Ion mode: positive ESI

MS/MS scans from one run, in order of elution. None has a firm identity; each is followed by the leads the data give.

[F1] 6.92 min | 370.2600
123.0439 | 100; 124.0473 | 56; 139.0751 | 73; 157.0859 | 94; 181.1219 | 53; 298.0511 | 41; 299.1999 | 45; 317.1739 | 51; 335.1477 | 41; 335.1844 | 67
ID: Fragment formulas: 299.1999 C20H27O2+, 181.1219 C11H17O2+, 157.0859 C8H13O3+, 139.0751 C8H11O2+, 123.0439 C7H7O2+. Ion C20H36NO5+, likely [M+NH4]+ of C20H32O5; structure open. Estimated probability 0.78.

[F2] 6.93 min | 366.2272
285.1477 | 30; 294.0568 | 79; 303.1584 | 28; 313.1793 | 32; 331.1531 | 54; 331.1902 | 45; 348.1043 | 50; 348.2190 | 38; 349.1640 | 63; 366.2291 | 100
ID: Losses from the precursor: H2O + NH3 to 331.1902. No confident formula. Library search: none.

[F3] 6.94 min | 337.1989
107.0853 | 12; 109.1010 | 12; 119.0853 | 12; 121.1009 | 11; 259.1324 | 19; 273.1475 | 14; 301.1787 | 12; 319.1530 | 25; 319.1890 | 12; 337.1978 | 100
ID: Losses from the precursor: H2O to 319.1890. By mass alone: 119.0853 C9H11+, 109.1010 C8H13+, 107.0853 C8H11+. No confident formula. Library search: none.

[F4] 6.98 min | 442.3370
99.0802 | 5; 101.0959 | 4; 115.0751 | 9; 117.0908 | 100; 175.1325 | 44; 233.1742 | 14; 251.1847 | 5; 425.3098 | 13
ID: Losses from the precursor: NH3 to 425.3098. [M+NH4]+ of C21H44O8, probably PPG (7), CC(O)COC(C)COC(C)COC(C)COC(C)COC(C)COC(C)CO. Estimated probability 0.76.
Chance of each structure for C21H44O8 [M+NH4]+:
- PPG (7), CC(O)COC(C)COC(C)COC(C)COC(C)COC(C)COC(C)CO (0.76)
- CC(O)COCC(C)OCC(C)OCC(C)OCC(C)OCC(C)OCC(C)O (0.04)
- something else (0.20)

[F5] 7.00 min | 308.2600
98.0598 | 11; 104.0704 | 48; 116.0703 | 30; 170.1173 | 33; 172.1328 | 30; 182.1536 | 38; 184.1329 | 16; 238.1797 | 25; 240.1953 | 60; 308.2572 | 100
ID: Best ion formula, uncertain: C19H34NO2+. Estimated probability 0.79.

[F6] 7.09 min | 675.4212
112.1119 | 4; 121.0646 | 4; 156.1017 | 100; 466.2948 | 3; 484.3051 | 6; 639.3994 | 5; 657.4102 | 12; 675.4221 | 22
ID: Losses from the precursor: H2O to 657.4102. Formula candidates: C37H59N2O9+ (96% of fragment height). The first would be C37H58N2O9 as [M+H]+. If C37H59N2O9+: main product ions: 657.4102 C37H57N2O8+, 484.3051 C29H42NO5+, 156.1017 C8H14NO2+. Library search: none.

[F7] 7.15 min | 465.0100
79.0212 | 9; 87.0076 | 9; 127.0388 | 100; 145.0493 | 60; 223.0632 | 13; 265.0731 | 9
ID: By mass alone: 145.0493 C6H9O4+, 127.0388 C6H7O3+, 87.0076 C3H3O3+. No confident formula. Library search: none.

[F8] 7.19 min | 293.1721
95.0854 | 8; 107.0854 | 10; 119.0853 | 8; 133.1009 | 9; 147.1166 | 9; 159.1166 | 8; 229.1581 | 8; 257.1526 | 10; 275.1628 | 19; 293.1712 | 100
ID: Ion C15H26NaO4+, likely [M+Na]+ of C15H26O4; structure open. Another ion of the same compound would help confirm this. Estimated probability 0.77.
